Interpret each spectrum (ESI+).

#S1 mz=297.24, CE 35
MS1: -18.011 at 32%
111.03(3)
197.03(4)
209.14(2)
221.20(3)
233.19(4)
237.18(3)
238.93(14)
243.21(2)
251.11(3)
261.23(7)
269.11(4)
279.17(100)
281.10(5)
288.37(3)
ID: Tentative composition C18H33O3+. The call may need more than this one scan. tR 5611 s.

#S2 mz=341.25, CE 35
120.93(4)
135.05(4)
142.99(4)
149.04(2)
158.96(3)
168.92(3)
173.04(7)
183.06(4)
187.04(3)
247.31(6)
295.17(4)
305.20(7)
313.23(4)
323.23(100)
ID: Tentative composition C23H33O2+. The call may need more than this one scan. tR 5681 s.

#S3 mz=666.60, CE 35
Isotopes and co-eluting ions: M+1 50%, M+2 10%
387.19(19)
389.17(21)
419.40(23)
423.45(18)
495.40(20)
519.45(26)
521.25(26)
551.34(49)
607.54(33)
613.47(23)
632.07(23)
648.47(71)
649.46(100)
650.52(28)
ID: Tentative composition C41H80NO5+. The call may need more than this one scan. tR 5833 s.

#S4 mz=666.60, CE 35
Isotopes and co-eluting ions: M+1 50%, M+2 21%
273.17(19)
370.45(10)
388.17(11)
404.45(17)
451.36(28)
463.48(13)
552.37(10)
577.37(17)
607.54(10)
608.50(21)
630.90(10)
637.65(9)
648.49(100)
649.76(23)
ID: Tentative composition C41H80NO5+. The call may need more than this one scan. tR 5776 s.

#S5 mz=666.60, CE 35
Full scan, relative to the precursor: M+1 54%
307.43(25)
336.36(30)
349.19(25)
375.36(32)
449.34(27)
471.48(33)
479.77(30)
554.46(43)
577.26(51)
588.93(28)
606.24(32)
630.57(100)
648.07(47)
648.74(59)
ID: Tentative composition C41H80NO5+. The call may need more than this one scan. tR 5831 s.

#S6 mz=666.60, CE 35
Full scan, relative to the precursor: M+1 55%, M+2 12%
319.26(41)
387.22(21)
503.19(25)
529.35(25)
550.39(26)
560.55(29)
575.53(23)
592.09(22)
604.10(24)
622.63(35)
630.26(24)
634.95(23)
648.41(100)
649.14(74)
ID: Tentative composition C41H80NO5+. The call may need more than this one scan. tR 5829 s.

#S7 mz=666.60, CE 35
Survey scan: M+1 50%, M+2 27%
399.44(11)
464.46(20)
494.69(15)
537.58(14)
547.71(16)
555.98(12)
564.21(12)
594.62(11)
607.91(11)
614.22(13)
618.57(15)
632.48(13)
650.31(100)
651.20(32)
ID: Tentative composition C41H80NO5+. The call may need more than this one scan. tR 5812 s.

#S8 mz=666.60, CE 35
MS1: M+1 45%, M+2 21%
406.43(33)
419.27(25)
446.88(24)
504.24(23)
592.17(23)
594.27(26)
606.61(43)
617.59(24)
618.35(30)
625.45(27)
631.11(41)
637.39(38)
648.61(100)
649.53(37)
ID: Tentative composition C41H80NO5+. The call may need more than this one scan. tR 5802 s.

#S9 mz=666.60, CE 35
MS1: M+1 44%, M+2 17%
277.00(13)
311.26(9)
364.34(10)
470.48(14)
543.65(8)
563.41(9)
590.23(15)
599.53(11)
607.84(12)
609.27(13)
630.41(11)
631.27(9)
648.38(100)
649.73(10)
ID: Tentative composition C41H80NO5+. The call may need more than this one scan. tR 5778 s.

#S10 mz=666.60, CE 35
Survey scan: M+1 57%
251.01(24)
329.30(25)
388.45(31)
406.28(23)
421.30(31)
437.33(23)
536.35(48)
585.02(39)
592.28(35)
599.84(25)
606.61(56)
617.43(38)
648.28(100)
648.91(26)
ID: Tentative composition C41H80NO5+. The call may need more than this one scan. tR 5753 s.

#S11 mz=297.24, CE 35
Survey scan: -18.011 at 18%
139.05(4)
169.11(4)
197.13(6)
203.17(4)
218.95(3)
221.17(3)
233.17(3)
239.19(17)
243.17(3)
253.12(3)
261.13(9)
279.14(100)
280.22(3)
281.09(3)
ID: Tentative composition C18H33O3+. The call may need more than this one scan. tR 5743 s.

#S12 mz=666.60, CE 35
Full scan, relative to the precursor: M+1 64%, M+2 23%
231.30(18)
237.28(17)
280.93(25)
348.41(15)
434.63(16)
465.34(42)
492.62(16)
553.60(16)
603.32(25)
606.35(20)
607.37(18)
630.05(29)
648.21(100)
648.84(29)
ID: Tentative composition C41H80NO5+. The call may need more than this one scan. tR 5705 s.

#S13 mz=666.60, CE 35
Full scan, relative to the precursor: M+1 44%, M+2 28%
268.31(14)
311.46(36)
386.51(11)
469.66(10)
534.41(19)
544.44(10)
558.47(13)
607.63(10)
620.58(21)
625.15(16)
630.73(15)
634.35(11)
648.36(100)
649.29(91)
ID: Tentative composition C41H80NO5+. The call may need more than this one scan. tR 5596 s.

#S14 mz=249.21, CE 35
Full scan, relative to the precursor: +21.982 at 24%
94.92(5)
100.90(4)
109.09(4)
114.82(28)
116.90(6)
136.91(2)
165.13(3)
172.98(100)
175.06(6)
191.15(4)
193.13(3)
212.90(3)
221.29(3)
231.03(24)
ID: Tentative composition C13H29O4+. The call may need more than this one scan. tR 5697 s.

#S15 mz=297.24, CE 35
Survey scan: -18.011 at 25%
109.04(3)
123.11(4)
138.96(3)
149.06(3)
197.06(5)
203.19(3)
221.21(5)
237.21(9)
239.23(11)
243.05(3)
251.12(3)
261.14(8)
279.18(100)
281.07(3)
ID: Tentative composition C18H33O3+. The call may need more than this one scan. tR 5585 s.

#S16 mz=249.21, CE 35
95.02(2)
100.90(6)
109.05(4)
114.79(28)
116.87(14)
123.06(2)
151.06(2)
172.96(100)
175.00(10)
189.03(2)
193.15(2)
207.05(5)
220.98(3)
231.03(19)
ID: Tentative composition C13H29O4+. The call may need more than this one scan. tR 5616 s.

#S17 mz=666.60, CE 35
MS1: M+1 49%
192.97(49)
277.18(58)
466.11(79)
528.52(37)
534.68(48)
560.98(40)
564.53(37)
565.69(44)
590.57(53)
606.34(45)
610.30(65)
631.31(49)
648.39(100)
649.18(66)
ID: Tentative composition C41H80NO5+. The call may need more than this one scan. tR 5650 s.

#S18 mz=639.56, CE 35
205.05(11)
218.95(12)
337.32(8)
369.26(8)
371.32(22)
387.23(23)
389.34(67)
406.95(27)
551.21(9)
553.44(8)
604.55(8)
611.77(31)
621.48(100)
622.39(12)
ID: Tentative composition C39H75O6+. The call may need more than this one scan. tR 5677 s.

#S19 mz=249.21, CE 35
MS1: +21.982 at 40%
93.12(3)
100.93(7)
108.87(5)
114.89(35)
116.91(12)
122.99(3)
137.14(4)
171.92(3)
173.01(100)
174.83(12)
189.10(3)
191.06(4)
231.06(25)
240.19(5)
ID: Tentative composition C13H29O4+. The call may need more than this one scan. tR 5657 s.

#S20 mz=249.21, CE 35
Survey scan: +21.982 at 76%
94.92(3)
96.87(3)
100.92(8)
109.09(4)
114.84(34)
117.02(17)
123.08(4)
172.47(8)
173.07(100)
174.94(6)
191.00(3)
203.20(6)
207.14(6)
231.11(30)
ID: Tentative composition C13H29O4+. The call may need more than this one scan. tR 5737 s.

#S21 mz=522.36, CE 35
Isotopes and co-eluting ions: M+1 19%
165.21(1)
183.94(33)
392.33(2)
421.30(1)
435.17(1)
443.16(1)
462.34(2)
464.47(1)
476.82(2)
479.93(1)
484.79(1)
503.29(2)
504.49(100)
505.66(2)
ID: Tentative composition C26H53NO7P+. The call may need more than this one scan. tR 5653 s.

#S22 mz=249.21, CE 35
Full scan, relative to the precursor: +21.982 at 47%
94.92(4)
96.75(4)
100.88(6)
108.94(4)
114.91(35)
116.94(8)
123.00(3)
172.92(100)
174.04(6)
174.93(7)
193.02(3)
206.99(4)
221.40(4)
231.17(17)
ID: Tentative composition C13H29O4+. The call may need more than this one scan. tR 5646 s.

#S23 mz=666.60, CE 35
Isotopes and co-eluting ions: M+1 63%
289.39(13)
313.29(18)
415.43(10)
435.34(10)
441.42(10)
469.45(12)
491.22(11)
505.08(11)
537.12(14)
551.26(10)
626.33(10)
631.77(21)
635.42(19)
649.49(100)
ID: Tentative composition C41H80NO5+. The call may need more than this one scan. tR 5616 s.

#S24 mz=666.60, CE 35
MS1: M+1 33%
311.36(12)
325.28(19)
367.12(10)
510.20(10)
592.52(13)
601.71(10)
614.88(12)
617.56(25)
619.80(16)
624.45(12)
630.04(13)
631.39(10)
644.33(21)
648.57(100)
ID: Tentative composition C41H80NO5+. The call may need more than this one scan. tR 5647 s.

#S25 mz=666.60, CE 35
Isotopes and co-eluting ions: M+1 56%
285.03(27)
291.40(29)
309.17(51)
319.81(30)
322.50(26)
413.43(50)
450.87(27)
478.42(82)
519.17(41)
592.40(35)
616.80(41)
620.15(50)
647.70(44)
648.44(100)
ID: Tentative composition C41H80NO5+. The call may need more than this one scan. tR 5751 s.

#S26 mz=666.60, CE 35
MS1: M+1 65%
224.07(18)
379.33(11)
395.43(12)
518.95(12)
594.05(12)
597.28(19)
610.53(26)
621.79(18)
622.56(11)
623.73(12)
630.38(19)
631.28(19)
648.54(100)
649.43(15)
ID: Tentative composition C41H80NO5+. The call may need more than this one scan. tR 5653 s.

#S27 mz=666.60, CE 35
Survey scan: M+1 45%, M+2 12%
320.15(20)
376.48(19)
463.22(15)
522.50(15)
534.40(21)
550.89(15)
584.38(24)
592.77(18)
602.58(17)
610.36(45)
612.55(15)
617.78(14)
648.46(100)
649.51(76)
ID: Tentative composition C41H80NO5+. The call may need more than this one scan. tR 5807 s.

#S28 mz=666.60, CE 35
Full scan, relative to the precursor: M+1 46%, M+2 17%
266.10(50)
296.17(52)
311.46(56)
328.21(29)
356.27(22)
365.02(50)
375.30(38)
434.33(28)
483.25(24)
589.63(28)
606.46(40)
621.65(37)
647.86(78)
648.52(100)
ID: Tentative composition C41H80NO5+. The call may need more than this one scan. tR 5727 s.

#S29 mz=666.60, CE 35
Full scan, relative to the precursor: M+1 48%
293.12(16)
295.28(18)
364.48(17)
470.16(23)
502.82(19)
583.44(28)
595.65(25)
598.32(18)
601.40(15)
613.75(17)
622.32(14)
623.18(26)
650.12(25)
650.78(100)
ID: Tentative composition C41H80NO5+. The call may need more than this one scan. tR 5842 s.

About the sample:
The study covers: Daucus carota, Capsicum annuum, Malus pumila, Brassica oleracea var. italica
MS platform: LTQ-FT (Thermo Fisher Scientific)
Run details: isolate: KDRI2022_SE62_KP007; organism: Vitis sp.; tissue: flesh of fruit
Title: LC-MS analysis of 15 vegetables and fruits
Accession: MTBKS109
